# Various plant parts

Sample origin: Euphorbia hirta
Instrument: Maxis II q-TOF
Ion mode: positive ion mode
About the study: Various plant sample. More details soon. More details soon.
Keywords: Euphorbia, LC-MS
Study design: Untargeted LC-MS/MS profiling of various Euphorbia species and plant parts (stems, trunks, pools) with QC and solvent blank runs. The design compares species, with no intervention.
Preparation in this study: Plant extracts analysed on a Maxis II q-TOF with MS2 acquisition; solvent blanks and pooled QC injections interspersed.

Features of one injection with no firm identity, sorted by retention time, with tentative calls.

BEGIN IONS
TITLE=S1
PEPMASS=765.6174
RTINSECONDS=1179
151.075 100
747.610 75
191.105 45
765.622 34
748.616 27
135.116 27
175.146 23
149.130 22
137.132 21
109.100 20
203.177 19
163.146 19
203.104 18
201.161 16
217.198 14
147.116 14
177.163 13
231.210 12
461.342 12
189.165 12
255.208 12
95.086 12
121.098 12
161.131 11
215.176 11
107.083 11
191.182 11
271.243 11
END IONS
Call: Fragments with one fitting formula: 137.132 C10H17+.

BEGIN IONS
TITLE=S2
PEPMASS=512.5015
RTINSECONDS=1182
325.346 100 C22H45O+ loss of C10H21NO2
495.475 37 C32H63O3+ loss of NH3
97.101 30 C7H13+
111.116 27 C8H15+
125.133 23 C9H17+
435.453 19
171.136 17
477.474 13
139.146 13
83.086 12
326.348 11
181.197 11
153.125 10
167.106 8 C10H15O2+
153.158 8
496.473 8 C31H62NO3+ loss of CH4
168.107 7
169.195 7 C12H25+
307.334 7
107.086 7 C8H11+
85.100 6 C6H13+
223.243 6
167.182 6
169.120 5
127.147 5
135.115 5
209.226 4 C15H29+
141.163 4 C10H21+
END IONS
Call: Likely formula C32H62O3 ([M+NH4]+, ion C32H66NO3+). Confidence 0.71.

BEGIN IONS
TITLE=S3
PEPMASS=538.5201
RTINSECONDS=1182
351.362 100 C24H47O+ loss of C10H21NO2
123.116 23
97.101 22 C7H13+
282.280 15
137.132 15 C10H17+
111.117 15 C8H15+
333.346 15
95.086 14 C7H11+
171.135 12
109.101 12 C8H13+
352.360 12
153.126 11 C10H17O+
299.306 10
135.115 10
281.293 9
167.180 9
81.069 9 C6H9+
125.132 8 C9H17+
151.149 8
503.479 8 C34H63O2+ loss of H2O + NH3
83.085 7 C6H11+
153.162 7
300.319 5
179.178 4
85.067 4
139.145 4
181.194 4 C13H25+
179.142 3
END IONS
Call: Ion formula probably C34H68NO3+. Confidence 0.79.

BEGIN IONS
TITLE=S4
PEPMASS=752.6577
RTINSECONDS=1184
752.658 100 C42H90NO9+ (precursor)
311.328 82
369.372 78 C24H49O2+
253.286 50
117.091 33 C6H13O2+
175.132 31 C9H19O3+
85.102 29 C6H13+
155.179 23 C11H23+
169.194 22 C12H25+
735.624 22
127.148 21 C9H19+
99.117 15 C7H15+
71.085 13 C5H11+
427.407 12
233.175 12 C12H25O4+
370.373 11
113.131 11 C8H17+
183.209 11
197.223 10
141.163 10 C10H21+
312.333 9
101.094 9
111.113 8
254.291 7
291.209 6 C22H27+
309.229 5
211.243 5
269.281 5
END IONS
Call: Likely formula C42H86O9 ([M+NH4]+, ion C42H90NO9+). Confidence 0.85.

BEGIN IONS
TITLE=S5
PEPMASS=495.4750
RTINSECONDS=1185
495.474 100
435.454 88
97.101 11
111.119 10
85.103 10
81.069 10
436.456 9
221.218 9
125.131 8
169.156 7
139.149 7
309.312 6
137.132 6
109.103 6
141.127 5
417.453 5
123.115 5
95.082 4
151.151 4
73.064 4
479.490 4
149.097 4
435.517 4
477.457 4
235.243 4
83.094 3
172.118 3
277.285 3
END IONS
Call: Neutral losses: C2H4O2 to 435.454. Fragments with one fitting formula: 141.127 C9H17O+, 137.132 C10H17+, 97.101 C7H13+. Candidate ion formulas, none certain: C32H63O3+, score 0.16.

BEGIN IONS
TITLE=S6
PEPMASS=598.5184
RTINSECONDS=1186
409.381 100 C30H49+ loss of C9H19NO3
353.267 42
381.302 35 C26H39NO+•
467.404 23
137.131 19 C10H17+
410.382 19
441.427 14
141.092 14
95.086 12 C7H11+
259.239 12
97.100 9
109.101 9 C8H13+
123.118 9
271.243 8 C20H31+
191.179 8 C14H23+
203.176 7
149.135 7
159.100 7
173.117 6 C9H17O3+
163.146 6
211.205 6 C14H27O+
99.078 5
155.143 5 C10H19O+
155.109 5
354.274 5
177.165 5
231.207 4
197.154 4
END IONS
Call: Composition C39H68NO3+; not identified further. This scan alone may not settle the call. Confidence 0.93.

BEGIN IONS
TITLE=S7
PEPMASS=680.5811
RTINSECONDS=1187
88.076 100
663.452 45
427.322 30
607.392 12
191.112 10
664.462 9
645.547 8
428.331 8
409.310 7
151.077 6
428.325 6
203.180 6
137.133 5 C10H17+
109.103 5
89.079 5
141.056 5
149.132 4
161.129 4
147.122 4
435.343 4
663.523 4
121.101 4
151.147 4
211.204 3
231.134 3
123.118 3
205.126 3
417.334 3
END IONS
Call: Ion formula probably C41H78NO6+. Confidence 0.74.

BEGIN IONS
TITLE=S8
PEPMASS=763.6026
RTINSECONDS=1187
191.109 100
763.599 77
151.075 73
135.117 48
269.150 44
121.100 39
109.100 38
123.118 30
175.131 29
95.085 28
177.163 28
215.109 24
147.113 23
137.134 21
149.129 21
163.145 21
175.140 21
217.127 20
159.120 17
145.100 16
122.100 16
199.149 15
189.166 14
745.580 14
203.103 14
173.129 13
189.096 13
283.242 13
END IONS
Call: Fragments with one fitting formula: 95.085 C7H11+.

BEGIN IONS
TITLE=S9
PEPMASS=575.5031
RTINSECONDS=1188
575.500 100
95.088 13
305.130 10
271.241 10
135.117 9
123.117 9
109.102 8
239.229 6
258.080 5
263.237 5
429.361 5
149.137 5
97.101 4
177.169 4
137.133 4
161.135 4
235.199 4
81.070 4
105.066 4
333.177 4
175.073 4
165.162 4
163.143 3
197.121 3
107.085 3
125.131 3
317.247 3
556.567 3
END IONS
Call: Ion formula probably C37H67O4+.

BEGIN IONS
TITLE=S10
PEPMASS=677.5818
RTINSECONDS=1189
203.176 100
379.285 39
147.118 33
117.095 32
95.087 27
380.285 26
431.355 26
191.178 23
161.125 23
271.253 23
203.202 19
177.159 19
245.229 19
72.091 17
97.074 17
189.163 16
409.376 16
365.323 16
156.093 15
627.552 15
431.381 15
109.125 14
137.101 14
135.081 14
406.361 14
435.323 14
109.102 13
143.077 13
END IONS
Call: Ion formula probably C41H77N2O5+. This ion alone may not settle the call.

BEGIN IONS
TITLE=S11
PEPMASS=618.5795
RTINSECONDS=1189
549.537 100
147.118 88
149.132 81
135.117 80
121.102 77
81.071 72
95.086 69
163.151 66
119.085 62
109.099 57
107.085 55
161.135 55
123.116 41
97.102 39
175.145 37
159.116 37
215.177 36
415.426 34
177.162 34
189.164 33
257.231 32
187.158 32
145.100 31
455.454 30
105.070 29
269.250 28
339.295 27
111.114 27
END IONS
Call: Fragments with one fitting formula: 159.116 C12H15+, 119.085 C9H11+, 107.085 C8H11+, 105.070 C8H9+, 95.086 C7H11+.

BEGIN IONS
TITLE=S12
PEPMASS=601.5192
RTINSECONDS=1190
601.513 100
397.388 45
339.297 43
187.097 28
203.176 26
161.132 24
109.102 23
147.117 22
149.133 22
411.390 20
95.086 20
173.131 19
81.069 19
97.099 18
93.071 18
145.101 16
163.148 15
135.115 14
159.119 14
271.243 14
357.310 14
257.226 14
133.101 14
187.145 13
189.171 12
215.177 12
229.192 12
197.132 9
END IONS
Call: Fragments with one fitting formula: 163.148 C12H19+, 147.117 C11H15+, 145.101 C11H13+, 95.086 C7H11+.

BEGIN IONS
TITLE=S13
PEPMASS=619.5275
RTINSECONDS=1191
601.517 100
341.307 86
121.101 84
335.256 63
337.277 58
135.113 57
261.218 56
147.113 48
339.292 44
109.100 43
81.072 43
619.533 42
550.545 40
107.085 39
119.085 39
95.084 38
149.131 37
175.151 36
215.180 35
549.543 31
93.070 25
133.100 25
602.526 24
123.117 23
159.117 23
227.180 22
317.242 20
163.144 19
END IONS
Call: Ion formula probably C39H71O5+.

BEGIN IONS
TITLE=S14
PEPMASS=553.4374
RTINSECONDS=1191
553.437 100 C40H57O+ (precursor)
205.159 65 C14H21O+
177.163 62 C13H21+
472.367 62
335.271 58 C25H35+
121.102 46
203.180 39
336.244 39 C24H32O+•
473.375 38 C34H49O+ loss of C6H8
95.085 37 C7H11+
147.115 37
159.118 35
243.210 34 C18H27+
269.228 30
133.102 30
119.085 28 C9H11+
157.102 28
337.248 27
137.132 26 C10H17+
145.100 26 C11H13+
175.148 26 C13H19+
161.131 26
211.150 25
109.102 25
107.085 24 C8H11+
189.163 22 C14H21+
135.116 21
173.132 21 C13H17+
END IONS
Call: Likely formula C40H56O ([M+H]+, ion C40H57O+). Confidence 0.86.
Ranked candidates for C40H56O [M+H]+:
  beta-Cryptoxanthin, CC(C=CC=C(C)C=CC1=C(C)CCCC1(C)C)=CC=CC=C(C)C=CC=C(C)C=CC1=C(C)CC(O)CC1(C)C 0.08
  Mutatochrome, CC(C=CC=C(C)C=CC1=C(C)CCCC1(C)C)=CC=CC=C(C)C=CC=C(C)C1C=C2C(C)(C)CCCC2(C)O1 0.05
  beta-carotene 5,6-epoxide, CC(C=CC=C(C)C=CC1=C(C)CCCC1(C)C)=CC=CC=C(C)C=CC=C(C)C=CC12OC1(C)CCCC2(C)C 0.04
  none of these 0.83

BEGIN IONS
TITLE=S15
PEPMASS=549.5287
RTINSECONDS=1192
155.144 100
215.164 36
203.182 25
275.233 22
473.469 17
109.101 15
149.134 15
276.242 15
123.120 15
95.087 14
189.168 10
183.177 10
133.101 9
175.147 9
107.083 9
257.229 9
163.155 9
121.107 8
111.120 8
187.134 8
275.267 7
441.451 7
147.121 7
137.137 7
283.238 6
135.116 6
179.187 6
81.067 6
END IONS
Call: Fragments with one fitting formula: 163.155 C6H19N4O+, 109.101 C8H13+.
